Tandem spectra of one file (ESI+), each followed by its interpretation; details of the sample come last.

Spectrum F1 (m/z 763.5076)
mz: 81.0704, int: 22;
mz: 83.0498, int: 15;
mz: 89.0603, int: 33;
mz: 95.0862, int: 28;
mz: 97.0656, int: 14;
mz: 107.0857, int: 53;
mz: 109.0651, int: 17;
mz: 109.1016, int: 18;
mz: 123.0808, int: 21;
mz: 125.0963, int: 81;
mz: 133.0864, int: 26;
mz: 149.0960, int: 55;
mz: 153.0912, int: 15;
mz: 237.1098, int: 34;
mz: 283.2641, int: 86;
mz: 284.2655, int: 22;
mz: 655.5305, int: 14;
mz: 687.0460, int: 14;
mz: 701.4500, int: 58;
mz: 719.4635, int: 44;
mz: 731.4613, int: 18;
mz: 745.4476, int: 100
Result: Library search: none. No formula scored well. Low-mass fragments fit 153.0912 C9H13O2+, 149.0960 C10H13O+, 133.0864 C6H13O3+, 125.0963 C8H13O+, 123.0808 C8H11O+, 109.1016 C8H13+, 109.0651 C7H9O+, 107.0857 C8H11+, 81.0704 C6H9+. Eluted at 856 s.

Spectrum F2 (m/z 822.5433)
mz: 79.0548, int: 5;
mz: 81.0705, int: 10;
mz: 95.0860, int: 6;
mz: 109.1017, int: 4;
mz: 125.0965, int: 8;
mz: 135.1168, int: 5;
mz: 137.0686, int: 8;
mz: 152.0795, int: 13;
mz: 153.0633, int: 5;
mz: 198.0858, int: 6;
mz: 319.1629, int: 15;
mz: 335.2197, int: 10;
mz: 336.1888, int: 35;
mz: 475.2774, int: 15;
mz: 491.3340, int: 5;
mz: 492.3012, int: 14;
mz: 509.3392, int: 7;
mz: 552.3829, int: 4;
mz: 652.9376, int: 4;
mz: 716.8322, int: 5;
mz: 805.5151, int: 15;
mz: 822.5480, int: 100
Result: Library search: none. No formula scored well. Low-mass fragments fit 135.1168 C10H15+, 125.0965 C8H13O+, 109.1017 C8H13+, 95.0860 C7H11+, 81.0705 C6H9+. Eluted at 843 s.

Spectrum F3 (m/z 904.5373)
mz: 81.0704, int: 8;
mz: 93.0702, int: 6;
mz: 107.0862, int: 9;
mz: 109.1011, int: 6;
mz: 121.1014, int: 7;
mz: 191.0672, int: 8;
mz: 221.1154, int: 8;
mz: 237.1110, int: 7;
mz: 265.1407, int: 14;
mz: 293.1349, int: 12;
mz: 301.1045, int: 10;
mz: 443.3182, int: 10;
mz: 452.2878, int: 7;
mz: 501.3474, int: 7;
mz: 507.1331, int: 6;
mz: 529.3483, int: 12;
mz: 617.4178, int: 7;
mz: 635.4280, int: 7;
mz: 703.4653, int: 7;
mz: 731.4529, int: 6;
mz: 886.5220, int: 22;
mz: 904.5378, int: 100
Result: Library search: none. No formula scored well. Low-mass fragments fit 121.1014 C9H13+, 109.1011 C8H13+, 93.0702 C7H9+, 81.0704 C6H9+. Eluted at 890 s.

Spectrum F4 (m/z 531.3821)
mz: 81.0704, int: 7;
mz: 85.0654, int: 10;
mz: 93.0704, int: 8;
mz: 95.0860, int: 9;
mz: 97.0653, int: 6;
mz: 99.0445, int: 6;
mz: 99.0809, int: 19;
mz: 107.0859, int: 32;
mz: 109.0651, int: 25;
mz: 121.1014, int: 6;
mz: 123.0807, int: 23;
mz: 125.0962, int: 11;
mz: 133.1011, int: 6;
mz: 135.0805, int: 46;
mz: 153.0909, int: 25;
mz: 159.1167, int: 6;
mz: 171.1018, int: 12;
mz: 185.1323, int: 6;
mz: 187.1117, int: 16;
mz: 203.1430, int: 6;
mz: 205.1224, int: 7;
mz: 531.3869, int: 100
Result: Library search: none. Ranked ion formulas (unconfirmed): C36H51O3+ 0.34. Low-mass fragments fit 171.1018 C9H15O3+, 159.1167 C12H15+, 135.0805 C9H11O+, 133.1011 C10H13+, 125.0962 C8H13O+, 123.0807 C8H11O+, 121.1014 C9H13+, 109.0651 C7H9O+, 107.0859 C8H11+, 99.0809 C6H11O+, 99.0445 C5H7O2+, 97.0653 C6H9O+, 95.0860 C7H11+, 93.0704 C7H9+, 85.0654 C5H9O+, 81.0704 C6H9+. Eluted at 799 s.

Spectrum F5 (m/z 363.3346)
mz: 79.0549, int: 8 = C6H7+;
mz: 81.0705, int: 20 = C6H9+;
mz: 84.0814, int: 8 = C5H10N+;
mz: 85.0654, int: 5 = C5H9O+;
mz: 86.0969, int: 8 = C5H12N+;
mz: 90.9769, int: 6;
mz: 93.0705, int: 11 = C7H9+;
mz: 95.0861, int: 22 = C7H11+;
mz: 107.0859, int: 8 = C8H11+;
mz: 109.1015, int: 11 = C8H13+;
mz: 121.1010, int: 7 = C9H13+;
mz: 123.1171, int: 7 = C9H15+;
mz: 149.1335, int: 7 = C11H17+;
mz: 163.1100, int: 5 = C9H16NaO+;
mz: 197.0458, int: 6;
mz: 318.1311, int: 22;
mz: 345.3159, int: 8;
mz: 363.3351, int: 100 = C21H44N2NaO+ precursor
Result: Ion C21H44N2NaO+, likely [M+Na]+ of C21H44N2O; structure open. Another ion of the same compound would help confirm this. Confidence 0.89. Eluted at 933 s.

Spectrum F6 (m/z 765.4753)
mz: 71.0863, int: 4 = C5H11+;
mz: 83.0498, int: 8 = C5H7O+;
mz: 91.9194, int: 1;
mz: 95.0861, int: 2 = C7H11+;
mz: 97.1017, int: 3 = C7H13+;
mz: 101.0601, int: 12 = C5H9O2+;
mz: 111.0443, int: 18 = C6H7O2+;
mz: 125.0967, int: 1 = C8H13O+;
mz: 129.0549, int: 12 = C6H9O3+;
mz: 147.0655, int: 3 = C6H11O4+;
mz: 169.0477, int: 3 = C6H10NaO4+;
mz: 169.0862, int: 4 = C9H13O3+;
mz: 187.0964, int: 5 = C9H15O4+;
mz: 209.0789, int: 4 = C9H14NaO4+;
mz: 227.1286, int: 2 = C12H19O4+;
mz: 281.1724, int: 17 = C14H26NaO4+;
mz: 299.2215, int: 7 = C17H31O4+;
mz: 321.2038, int: 5 = C17H30NaO4+;
mz: 467.2614, int: 23 = C23H40NaO8+;
mz: 470.2199, int: 1;
mz: 507.2933, int: 11 = C26H44NaO8+;
mz: 765.4775, int: 100 = C40H70NaO12+ precursor
Result: Ion C40H70NaO12+, likely [M+Na]+ of C40H70O12; structure open. Confidence 0.82. Eluted at 881 s.

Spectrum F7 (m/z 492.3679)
mz: 71.0861, int: 7 = C5H11+;
mz: 79.0547, int: 6 = C6H7+;
mz: 81.0705, int: 13 = C6H9+;
mz: 83.0860, int: 9 = C6H11+;
mz: 87.0444, int: 6 = C4H7O2+;
mz: 88.0397, int: 9 = C3H6NO2+;
mz: 89.0602, int: 11;
mz: 93.0703, int: 8 = C7H9+;
mz: 95.0859, int: 18 = C7H11+;
mz: 97.1015, int: 9 = C7H13+;
mz: 109.0656, int: 5 = C7H9O+;
mz: 109.1016, int: 13 = C8H13+;
mz: 119.0853, int: 5 = C9H11+;
mz: 133.0860, int: 9;
mz: 169.0496, int: 5 = C8H9O4+;
mz: 315.1522, int: 6;
mz: 326.2678, int: 6;
mz: 341.1788, int: 5;
mz: 362.1170, int: 6;
mz: 448.3006, int: 9;
mz: 451.3153, int: 17;
mz: 492.3717, int: 100 = C29H50NO5+ precursor
Result: Ion formula probably C29H50NO5+. Confidence 0.69. Eluted at 845 s.

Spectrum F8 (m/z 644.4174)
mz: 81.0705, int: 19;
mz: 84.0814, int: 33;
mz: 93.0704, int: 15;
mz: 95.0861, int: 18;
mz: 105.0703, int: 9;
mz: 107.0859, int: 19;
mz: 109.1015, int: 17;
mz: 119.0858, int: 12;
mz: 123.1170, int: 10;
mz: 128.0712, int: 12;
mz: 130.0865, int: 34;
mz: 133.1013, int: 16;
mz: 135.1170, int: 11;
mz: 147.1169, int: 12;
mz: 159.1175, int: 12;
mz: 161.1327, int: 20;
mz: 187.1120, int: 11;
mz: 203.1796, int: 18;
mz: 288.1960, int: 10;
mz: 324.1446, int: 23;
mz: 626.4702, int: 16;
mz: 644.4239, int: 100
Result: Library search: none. No formula scored well. Low-mass fragments fit 161.1327 C12H17+, 159.1175 C12H15+, 147.1169 C11H15+, 135.1170 C10H15+, 133.1013 C10H13+, 130.0865 C6H12NO2+, 128.0712 C6H10NO2+, 123.1170 C9H15+, 119.0858 C9H11+, 109.1015 C8H13+, 107.0859 C8H11+, 105.0703 C8H9+, 95.0861 C7H11+, 93.0704 C7H9+. Eluted at 835 s.

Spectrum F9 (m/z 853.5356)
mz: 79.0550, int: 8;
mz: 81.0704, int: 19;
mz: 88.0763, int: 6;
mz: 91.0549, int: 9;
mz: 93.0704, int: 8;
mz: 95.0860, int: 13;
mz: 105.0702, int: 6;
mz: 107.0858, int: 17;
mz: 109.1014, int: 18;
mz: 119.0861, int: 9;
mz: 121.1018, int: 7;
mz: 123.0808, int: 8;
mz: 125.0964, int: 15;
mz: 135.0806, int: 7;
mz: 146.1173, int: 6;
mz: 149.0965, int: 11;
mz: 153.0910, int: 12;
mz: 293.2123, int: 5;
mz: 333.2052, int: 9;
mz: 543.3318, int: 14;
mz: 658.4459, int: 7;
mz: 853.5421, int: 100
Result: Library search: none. No formula scored well. Low-mass fragments fit 149.0965 C10H13O+, 146.1173 C7H16NO2+, 135.0806 C9H11O+, 125.0964 C8H13O+, 123.0808 C8H11O+, 121.1018 C9H13+, 119.0861 C9H11+, 109.1014 C8H13+, 107.0858 C8H11+, 105.0702 C8H9+, 95.0860 C7H11+, 93.0704 C7H9+, 81.0704 C6H9+. Eluted at 841 s.

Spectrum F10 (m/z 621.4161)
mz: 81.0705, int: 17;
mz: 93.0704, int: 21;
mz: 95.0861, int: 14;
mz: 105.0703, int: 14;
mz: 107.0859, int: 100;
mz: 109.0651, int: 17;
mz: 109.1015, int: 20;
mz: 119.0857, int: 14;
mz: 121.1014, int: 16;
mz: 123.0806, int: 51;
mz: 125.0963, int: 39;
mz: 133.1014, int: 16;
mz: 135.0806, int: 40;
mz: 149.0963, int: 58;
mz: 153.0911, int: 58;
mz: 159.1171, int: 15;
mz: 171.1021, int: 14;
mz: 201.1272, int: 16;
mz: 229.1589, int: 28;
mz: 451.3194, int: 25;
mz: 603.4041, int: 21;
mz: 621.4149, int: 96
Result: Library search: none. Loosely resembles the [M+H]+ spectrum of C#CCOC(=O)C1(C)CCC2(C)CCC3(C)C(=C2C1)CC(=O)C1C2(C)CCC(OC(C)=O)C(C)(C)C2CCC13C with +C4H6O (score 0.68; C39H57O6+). Ranked ion formulas (unconfirmed): C39H57O6+ 0.46; C40H53N4O2+ 0.21. Low-mass fragments fit 171.1021 C9H15O3+, 159.1171 C12H15+, 149.0963 C10H13O+, 135.0806 C9H11O+, 133.1014 C10H13+, 125.0963 C8H13O+, 123.0806 C8H11O+, 121.1014 C9H13+, 119.0857 C9H11+, 109.1015 C8H13+, 109.0651 C7H9O+, 107.0859 C8H11+, 105.0703 C8H9+, 95.0861 C7H11+, 93.0704 C7H9+. Eluted at 797 s.

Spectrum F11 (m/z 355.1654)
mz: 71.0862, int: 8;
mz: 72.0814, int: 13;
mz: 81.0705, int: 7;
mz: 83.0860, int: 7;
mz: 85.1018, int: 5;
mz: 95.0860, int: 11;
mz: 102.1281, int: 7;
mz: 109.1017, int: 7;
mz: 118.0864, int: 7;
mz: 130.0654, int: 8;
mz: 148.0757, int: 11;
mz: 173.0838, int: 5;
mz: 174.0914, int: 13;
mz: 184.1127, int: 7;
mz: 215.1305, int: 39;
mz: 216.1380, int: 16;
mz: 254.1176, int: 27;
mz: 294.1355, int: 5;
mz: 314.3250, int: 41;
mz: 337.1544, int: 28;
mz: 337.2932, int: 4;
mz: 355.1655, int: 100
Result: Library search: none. No formula scored well. Losses from the precursor: H2O to 337.1544. Low-mass fragments fit 130.0654 C9H8N+, 118.0864 C5H12NO2+, 109.1017 C8H13+, 102.1281 C6H16N+, 95.0860 C7H11+, 83.0860 C6H11+. Eluted at 865 s.

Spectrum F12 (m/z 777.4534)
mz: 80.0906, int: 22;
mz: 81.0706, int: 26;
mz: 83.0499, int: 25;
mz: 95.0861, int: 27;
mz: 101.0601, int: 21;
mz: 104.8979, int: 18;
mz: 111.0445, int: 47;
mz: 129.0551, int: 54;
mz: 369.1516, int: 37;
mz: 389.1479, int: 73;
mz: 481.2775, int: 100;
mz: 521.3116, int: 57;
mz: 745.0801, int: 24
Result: Composition C41H70KO11+; not identified further. Another ion of the same compound would help confirm this. Eluted at 887 s.

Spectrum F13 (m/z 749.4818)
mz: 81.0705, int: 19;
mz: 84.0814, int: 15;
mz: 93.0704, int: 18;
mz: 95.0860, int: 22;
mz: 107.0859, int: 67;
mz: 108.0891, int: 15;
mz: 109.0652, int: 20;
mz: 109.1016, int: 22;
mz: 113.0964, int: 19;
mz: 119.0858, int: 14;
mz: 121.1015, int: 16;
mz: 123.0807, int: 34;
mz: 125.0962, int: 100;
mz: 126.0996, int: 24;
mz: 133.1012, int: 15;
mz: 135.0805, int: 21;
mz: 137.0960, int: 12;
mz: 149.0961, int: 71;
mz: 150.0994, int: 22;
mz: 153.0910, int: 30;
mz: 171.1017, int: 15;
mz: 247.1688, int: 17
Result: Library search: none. No formula scored well. Low-mass fragments fit 171.1017 C9H15O3+, 149.0961 C10H13O+, 137.0960 C9H13O+, 135.0805 C9H11O+, 133.1012 C10H13+, 125.0962 C8H13O+, 123.0807 C8H11O+, 121.1015 C9H13+, 119.0858 C9H11+, 113.0964 C7H13O+, 109.1016 C8H13+, 109.0652 C7H9O+, 107.0859 C8H11+, 95.0860 C7H11+, 93.0704 C7H9+, 84.0814 C5H10N+, 81.0705 C6H9+. Eluted at 763 s.

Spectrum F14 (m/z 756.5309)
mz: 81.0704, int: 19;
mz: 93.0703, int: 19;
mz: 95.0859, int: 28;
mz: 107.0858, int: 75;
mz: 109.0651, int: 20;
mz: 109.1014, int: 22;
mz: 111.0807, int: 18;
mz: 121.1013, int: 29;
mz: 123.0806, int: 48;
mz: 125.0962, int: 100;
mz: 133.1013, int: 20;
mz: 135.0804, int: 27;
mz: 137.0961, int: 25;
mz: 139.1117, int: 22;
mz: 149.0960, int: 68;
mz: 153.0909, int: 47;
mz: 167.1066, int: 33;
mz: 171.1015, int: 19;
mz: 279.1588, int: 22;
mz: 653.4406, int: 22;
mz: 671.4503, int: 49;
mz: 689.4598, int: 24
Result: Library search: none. Ranked ion formulas (unconfirmed): C45H75NO6P+ 0.19. Low-mass fragments fit 171.1015 C9H15O3+, 149.0960 C10H13O+, 139.1117 C9H15O+, 137.0961 C9H13O+, 135.0804 C9H11O+, 133.1013 C10H13+, 125.0962 C8H13O+, 123.0806 C8H11O+, 121.1013 C9H13+, 111.0807 C7H11O+, 109.1014 C8H13+, 109.0651 C7H9O+, 107.0858 C8H11+, 95.0859 C7H11+, 93.0703 C7H9+, 81.0704 C6H9+. Eluted at 784 s.

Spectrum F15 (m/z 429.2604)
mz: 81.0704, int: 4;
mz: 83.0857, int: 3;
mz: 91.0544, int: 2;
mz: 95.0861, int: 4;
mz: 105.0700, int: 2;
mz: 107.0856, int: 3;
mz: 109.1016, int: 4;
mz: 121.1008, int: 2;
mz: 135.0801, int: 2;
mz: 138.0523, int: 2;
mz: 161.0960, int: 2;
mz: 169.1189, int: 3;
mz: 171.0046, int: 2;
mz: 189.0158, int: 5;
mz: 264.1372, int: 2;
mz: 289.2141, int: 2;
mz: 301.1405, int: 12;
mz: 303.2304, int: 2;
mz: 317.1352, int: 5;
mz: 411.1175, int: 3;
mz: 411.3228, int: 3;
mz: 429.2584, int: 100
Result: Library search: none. No formula scored well. Low-mass fragments fit 161.0960 C11H13O+, 109.1016 C8H13+, 107.0856 C8H11+, 105.0700 C8H9+, 95.0861 C7H11+, 91.0544 C7H7+, 83.0857 C6H11+, 81.0704 C6H9+. Eluted at 823 s.

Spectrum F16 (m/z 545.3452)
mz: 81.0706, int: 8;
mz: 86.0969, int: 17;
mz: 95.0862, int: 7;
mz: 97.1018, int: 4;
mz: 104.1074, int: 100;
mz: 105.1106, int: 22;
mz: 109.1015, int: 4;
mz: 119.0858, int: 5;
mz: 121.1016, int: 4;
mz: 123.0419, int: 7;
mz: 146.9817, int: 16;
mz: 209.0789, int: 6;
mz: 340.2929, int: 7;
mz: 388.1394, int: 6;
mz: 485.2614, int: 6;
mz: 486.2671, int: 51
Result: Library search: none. No formula scored well. Low-mass fragments fit 104.1074 C5H14NO+, 86.0969 C5H12N+. Eluted at 832 s.

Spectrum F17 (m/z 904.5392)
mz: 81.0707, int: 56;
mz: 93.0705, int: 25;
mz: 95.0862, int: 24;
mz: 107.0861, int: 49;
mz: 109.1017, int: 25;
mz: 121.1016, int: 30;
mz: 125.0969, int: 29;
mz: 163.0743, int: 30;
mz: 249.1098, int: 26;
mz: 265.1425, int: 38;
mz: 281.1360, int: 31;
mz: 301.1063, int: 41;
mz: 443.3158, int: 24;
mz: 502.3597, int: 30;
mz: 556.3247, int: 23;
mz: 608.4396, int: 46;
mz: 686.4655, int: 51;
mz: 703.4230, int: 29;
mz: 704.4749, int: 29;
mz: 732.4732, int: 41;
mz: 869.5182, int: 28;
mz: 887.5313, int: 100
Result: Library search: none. No formula scored well. Low-mass fragments fit 121.1016 C9H13+, 109.1017 C8H13+, 107.0861 C8H11+, 93.0705 C7H9+. Eluted at 830 s.

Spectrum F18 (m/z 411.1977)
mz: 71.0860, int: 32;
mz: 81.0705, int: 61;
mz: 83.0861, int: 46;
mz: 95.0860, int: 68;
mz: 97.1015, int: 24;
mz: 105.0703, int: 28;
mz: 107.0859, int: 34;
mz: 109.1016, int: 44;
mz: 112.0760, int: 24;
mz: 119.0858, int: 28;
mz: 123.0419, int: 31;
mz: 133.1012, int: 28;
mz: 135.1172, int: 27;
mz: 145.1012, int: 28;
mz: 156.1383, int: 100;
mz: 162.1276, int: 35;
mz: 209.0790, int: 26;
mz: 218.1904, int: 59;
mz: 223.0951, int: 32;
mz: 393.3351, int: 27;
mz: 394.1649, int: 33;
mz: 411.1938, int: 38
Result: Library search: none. No formula scored well. Low-mass fragments fit 162.1276 C11H16N+, 156.1383 C9H18NO+, 145.1012 C11H13+, 135.1172 C10H15+, 133.1012 C10H13+, 119.0858 C9H11+, 112.0760 C6H10NO+, 109.1016 C8H13+, 107.0859 C8H11+, 105.0703 C8H9+, 97.1015 C7H13+, 95.0860 C7H11+, 71.0860 C5H11+. Eluted at 837 s.

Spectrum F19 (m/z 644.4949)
mz: 71.0862, int: 21 = C5H11+;
mz: 73.0654, int: 6 = C4H9O+;
mz: 85.1017, int: 18 = C6H13+;
mz: 87.0445, int: 8 = C4H7O2+;
mz: 89.0602, int: 100 = C4H9O2+;
mz: 97.1016, int: 5 = C7H13+;
mz: 107.0705, int: 5 = C4H11O3+;
mz: 117.0911, int: 7 = C6H13O2+;
mz: 130.0865, int: 4;
mz: 133.0860, int: 50 = C6H13O3+;
mz: 177.1120, int: 19 = C8H17O4+;
mz: 257.2486, int: 6 = C16H33O2+;
mz: 301.2733, int: 5 = C18H37O3+;
mz: 627.4634, int: 4
Result: [M+NH4]+ of C32H66O11; a weak lead is CCCCCCCCCCCCOCCOCCOCCOCCOCCOCCOCCOCCOCCOCCO or something close to it. Likely class: Organooxygen compounds. Confidence 0.51. Eluted at 796 s.
Ranked candidates for C32H66O11 [M+NH4]+: 0.51 CCCCCCCCCCCCOCCOCCOCCOCCOCCOCCOCCOCCOCCOCCO | 0.49 other

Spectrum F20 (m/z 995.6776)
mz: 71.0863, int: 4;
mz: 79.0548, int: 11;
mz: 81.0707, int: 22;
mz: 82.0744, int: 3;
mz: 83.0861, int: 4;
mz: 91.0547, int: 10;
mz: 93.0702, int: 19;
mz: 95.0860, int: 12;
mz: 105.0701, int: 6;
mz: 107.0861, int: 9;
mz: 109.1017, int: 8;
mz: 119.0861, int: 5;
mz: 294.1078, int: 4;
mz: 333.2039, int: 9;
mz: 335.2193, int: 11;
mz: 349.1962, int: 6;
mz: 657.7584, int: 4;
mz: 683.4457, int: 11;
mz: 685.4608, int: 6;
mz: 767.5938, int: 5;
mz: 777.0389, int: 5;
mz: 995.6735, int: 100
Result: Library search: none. No formula scored well. Low-mass fragments fit 119.0861 C9H11+, 109.1017 C8H13+, 107.0861 C8H11+, 105.0701 C8H9+, 95.0860 C7H11+, 93.0702 C7H9+, 91.0547 C7H7+, 83.0861 C6H11+. Eluted at 902 s.

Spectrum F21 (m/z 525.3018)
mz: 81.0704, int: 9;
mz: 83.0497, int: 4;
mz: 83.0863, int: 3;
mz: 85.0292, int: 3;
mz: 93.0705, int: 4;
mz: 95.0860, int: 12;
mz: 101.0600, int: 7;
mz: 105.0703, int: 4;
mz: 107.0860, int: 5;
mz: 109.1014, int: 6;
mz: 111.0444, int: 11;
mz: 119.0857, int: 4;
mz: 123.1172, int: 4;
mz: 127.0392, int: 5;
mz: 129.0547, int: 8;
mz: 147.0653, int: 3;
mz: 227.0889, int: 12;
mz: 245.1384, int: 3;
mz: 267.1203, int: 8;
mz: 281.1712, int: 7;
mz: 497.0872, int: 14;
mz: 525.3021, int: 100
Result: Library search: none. No formula scored well. Low-mass fragments fit 147.0653 C6H11O4+, 129.0547 C6H9O3+, 127.0392 C6H7O3+, 123.1172 C9H15+, 119.0857 C9H11+, 111.0444 C6H7O2+, 109.1014 C8H13+, 107.0860 C8H11+, 105.0703 C8H9+, 101.0600 C5H9O2+, 95.0860 C7H11+, 81.0704 C6H9+. Eluted at 765 s.

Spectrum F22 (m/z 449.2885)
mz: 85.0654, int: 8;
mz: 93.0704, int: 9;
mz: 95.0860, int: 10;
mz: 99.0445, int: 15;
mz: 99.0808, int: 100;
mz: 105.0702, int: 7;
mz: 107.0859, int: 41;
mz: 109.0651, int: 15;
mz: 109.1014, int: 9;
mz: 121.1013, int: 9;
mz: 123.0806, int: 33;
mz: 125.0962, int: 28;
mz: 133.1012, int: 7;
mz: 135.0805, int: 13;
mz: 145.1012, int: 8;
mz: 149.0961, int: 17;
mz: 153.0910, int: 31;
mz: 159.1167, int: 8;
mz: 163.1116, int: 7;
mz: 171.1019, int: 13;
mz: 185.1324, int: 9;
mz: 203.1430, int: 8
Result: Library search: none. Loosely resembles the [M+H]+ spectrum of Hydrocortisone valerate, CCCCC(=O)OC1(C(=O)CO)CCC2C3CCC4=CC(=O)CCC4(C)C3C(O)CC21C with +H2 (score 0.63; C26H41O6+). Ranked ion formulas (unconfirmed): C26H41O6+ 0.86. If C26H41O6+: assigned ions: 203.1430 C14H19O+, 185.1324 C14H17+, 171.1019 C9H15O3+, 163.1116 C11H15O+, 159.1167 C12H15+, 153.0910 C9H13O2+, 149.0961 C10H13O+, 145.1012 C11H13+, 135.0805 C9H11O+, 133.1012 C10H13+, 125.0962 C8H13O+, 123.0806 C8H11O+, 121.1013 C9H13+, 109.1014 C8H13+, 109.0651 C7H9O+, 107.0859 C8H11+, 105.0702 C8H9+, 99.0808 C6H11O+, 99.0445 C5H7O2+, 95.0860 C7H11+, 93.0704 C7H9+, 85.0654 C5H9O+. Eluted at 782 s.

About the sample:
Mass spectrometer: Q Exactive
This injection: run type: medium control; extract: methanol; medium: YMS
Dataset: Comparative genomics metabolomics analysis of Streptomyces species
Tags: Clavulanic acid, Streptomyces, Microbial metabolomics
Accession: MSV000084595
